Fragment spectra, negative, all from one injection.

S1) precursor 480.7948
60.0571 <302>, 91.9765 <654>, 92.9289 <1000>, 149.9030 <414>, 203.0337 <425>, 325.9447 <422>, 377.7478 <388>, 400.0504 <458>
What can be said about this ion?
Reads as inorganic or metal-containing ion. Estimated probability 0.65. The spectrum may be mixed. RT 1.3 min. Energy setting: 27.5.

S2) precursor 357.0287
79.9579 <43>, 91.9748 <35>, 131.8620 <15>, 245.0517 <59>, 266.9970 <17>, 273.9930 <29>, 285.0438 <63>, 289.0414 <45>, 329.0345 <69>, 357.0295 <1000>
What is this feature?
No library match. Candidate ion formulas, none certain: C14H13O9S-, score 0.80. If right, neutral C14H14O9S, [M-H]-. If C14H13O9S-: peaks explained: 329.0345 C13H13O8S-, 285.0438 C12H13O6S-, 266.9970 C11H7O6S-. Precursor loses CO to 329.0345. RT 1.5 min. Energy setting: 27.5.

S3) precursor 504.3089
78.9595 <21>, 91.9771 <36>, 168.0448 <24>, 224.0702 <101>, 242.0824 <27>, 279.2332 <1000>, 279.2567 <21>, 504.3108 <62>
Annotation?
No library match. Formula: undetermined. RT 3.1 min. Energy setting: 27.5.

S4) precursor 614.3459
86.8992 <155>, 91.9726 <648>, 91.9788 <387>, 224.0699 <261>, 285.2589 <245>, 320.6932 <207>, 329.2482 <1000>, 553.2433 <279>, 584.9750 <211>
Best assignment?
Tentatively the lipid LPC 22:5 (C30H52NO7P, [M+HCOO]-). Some main peaks are unassigned, so the spectrum may be mixed. RT 3.1 min. Energy setting: 27.5.

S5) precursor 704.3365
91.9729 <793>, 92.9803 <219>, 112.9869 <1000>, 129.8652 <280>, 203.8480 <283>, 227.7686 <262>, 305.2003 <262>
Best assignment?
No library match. Candidate ion formulas, none certain: C42H49F3NO3S-, score 0.83. If right, neutral C42H50F3NO3S, [M-H]-. RT 3.8 min. Energy setting: 27.5.

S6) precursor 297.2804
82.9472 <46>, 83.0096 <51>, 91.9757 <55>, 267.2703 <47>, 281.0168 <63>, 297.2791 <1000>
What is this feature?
Tentative composition C19H37O2-. RT 4.4 min. Energy setting: 27.5.

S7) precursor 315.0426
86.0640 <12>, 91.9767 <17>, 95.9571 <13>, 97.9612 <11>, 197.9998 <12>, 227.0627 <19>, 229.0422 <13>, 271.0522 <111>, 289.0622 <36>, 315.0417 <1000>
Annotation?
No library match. Formula: undetermined. Precursor loses CO2 to 271.0522, C3H2O3 to 229.0422. RT 4.7 min. Energy setting: 27.5.

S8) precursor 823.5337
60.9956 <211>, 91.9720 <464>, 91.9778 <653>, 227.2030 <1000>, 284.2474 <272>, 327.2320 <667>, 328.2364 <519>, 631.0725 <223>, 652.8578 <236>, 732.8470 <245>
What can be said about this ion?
Tentative composition C45H77NO10P-. The selected precursor is its M+1 isotope peak. RT 7.0 min. Energy setting: 27.5.

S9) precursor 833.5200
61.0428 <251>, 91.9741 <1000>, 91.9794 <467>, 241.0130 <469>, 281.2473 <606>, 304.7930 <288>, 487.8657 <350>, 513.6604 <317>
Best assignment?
Tentative composition C43H78O13P-. RT 7.9 min. Energy setting: 27.5.

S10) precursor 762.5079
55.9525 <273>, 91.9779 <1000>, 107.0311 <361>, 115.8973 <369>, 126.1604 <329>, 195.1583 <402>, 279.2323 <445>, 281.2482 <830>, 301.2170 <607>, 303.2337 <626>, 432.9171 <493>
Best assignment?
Tentative composition C43H73NO8P-. Some main peaks are unassigned, so the spectrum may be mixed. RT 8.2 min. Energy setting: 27.5.

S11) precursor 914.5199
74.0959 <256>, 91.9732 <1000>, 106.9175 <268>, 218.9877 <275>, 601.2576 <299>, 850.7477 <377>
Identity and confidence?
Tentative composition C48H78NNaO12P-. This ion alone may not settle the call. Some main peaks are unassigned, so the spectrum may be mixed. RT 8.4 min. Energy setting: 27.5.

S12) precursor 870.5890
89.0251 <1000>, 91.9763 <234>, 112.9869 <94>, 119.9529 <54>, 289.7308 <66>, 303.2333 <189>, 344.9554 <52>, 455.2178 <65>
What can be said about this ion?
Tentative composition C47H85NO11P-. This ion alone may not settle the call. Estimated probability 0.76. RT 8.9 min. Energy setting: 27.5.
Peak assignments: 303.2333: C20H31O2- | 89.0251: C3H5O3-

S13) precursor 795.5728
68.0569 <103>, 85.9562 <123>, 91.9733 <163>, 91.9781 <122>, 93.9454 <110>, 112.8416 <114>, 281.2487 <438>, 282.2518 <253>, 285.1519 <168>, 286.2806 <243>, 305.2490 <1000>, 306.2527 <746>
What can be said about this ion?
Likely formula C45H82NO8P ([M-H]-, ion C45H81NO8P-). The selected precursor is its M+1 isotope peak. Estimated probability 0.71. RT 9.8 min. Energy setting: 27.5.

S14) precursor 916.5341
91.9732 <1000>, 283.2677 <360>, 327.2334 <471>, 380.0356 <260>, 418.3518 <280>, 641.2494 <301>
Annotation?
Tentative composition C50H79NO12P-. Some main peaks are unassigned, so the spectrum may be mixed. RT 10.1 min. Energy setting: 27.5.

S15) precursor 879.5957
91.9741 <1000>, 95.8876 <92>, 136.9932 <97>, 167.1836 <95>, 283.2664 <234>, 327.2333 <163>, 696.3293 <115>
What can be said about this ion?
Tentative composition C49H85NO10P-. The selected precursor is its M+1 isotope peak. RT 11.0 min. Energy setting: 27.5.

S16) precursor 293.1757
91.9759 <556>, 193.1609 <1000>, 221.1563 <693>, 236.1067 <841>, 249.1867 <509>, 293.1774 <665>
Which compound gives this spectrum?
Likely formula C17H26O4 ([M-H]-, ion C17H25O4-). Estimated probability 0.77. RT 11.2 min. Energy setting: 27.5.
Peak assignments: 293.1774: C17H25O4- (precursor) | 249.1867: C16H25O2- (loss of CO2) | 236.1067: C13H16O4-• | 221.1563: C14H21O2- (loss of C3H4O2) | 193.1609: C13H21O- (loss of C4H4O3)

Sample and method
Source: Mus musculus
Instrument: Thermo Q Exactive Orbitrap
Material: blood plasma
Medium: control diet
Treatment: dimethyl fumarate
Run details: sample source: Plasma
Data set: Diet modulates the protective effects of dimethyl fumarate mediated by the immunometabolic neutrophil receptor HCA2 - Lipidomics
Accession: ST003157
